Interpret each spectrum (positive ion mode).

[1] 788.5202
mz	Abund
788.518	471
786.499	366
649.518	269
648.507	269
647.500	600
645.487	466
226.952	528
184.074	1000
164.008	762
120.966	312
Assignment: Ion formula probably C43H76NNaO8P+. Likely class: Glycerophospholipids. Estimated probability 0.85. Elutes at 728 s.
Fragment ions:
- m/z 164.008 C2H8NNaO4P+
- m/z 647.500 C41H68NaO4+
- m/z 648.507 C37H72NNaO4P+
- m/z 788.518 precursor

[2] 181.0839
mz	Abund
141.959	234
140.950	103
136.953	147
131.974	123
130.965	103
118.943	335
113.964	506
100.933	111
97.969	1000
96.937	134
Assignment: Likely inorganic or metal-containing ion. Estimated probability 0.80. Elutes at 750 s.

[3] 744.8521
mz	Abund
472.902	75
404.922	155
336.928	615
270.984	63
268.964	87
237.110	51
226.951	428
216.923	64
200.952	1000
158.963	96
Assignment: Probably not a sample metabolite as such: salt cluster ion, C8H13O22PNa11+. Estimated probability 0.62. Elutes at 718 s.

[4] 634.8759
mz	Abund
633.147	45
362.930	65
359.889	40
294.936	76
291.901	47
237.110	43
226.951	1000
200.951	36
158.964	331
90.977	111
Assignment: Likely inorganic or metal-containing ion. Estimated probability 0.80. Elutes at 725 s.

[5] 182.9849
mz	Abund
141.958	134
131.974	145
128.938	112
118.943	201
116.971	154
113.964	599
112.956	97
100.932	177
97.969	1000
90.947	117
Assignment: Likely inorganic or metal-containing ion. Estimated probability 0.80. Elutes at 737 s.

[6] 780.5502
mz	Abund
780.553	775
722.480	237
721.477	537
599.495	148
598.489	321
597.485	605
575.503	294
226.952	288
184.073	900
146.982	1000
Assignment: A weak lead: PC 34:2, C42H80NO8P, [M+Na]+. Estimated probability 0.65. Elutes at 722 s.
Fragment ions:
- m/z 146.982 C2H5NaO4P+
- m/z 575.503 C37H67O4+
- m/z 721.477 C39H71NaO8P+
- m/z 780.553 precursor

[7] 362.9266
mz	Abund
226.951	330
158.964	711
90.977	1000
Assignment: Probably not a sample metabolite as such: salt cluster ion, C5H5O10Na6+. Estimated probability 0.94. Elutes at 730 s.

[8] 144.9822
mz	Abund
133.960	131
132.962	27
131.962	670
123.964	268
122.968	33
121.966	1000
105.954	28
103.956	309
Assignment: Likely inorganic or metal-containing ion. Estimated probability 0.80. Elutes at 719 s.

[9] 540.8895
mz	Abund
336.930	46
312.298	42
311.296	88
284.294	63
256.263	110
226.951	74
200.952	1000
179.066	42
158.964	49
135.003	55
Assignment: Likely inorganic or metal-containing ion. Estimated probability 0.80. Elutes at 720 s.

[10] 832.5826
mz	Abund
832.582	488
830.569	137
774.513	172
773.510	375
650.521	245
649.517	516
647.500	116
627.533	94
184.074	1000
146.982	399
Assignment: Ion formula probably C46H84NNaO8P+. Likely class: Glycerophospholipids. Estimated probability 0.61. Elutes at 727 s.
Fragment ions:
- m/z 146.982 C2H5NaO4P+
- m/z 773.510 C43H75NaO8P+
- m/z 832.582 precursor

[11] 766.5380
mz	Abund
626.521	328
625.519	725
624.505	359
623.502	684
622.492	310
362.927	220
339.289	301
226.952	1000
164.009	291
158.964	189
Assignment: Ion formula probably C43H77NO8P+. Elutes at 728 s.

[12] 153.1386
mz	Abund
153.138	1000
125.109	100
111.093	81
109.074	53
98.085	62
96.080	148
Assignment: Ion formula C9H17N2+; adduct and structure open. This scan alone may not settle the call. Elutes at 722 s.

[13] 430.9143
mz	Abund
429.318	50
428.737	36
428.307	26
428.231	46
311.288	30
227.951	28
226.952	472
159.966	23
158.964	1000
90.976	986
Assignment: Probably not a sample metabolite as such: salt cluster ion, C6H6O12Na7+. Estimated probability 0.84. Elutes at 724 s.

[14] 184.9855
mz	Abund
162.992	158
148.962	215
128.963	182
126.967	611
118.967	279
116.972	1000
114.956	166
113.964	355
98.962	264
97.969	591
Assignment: Likely inorganic or metal-containing ion. Estimated probability 0.80. Elutes at 733 s.

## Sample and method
Organism: Mus musculus
Instrument: maXis
Preparation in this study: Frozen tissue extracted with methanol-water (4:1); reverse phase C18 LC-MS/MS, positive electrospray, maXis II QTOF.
This injection: method: C18 reverse phase, ESI positive, maXis II; material: liver; sex: male; extract: methanol-water (4:1); treatment: gavage of labeled Leu-CA; latitude and longitude as deposited: 32.88 N, 117.23 W; medium: normal chow
Dataset: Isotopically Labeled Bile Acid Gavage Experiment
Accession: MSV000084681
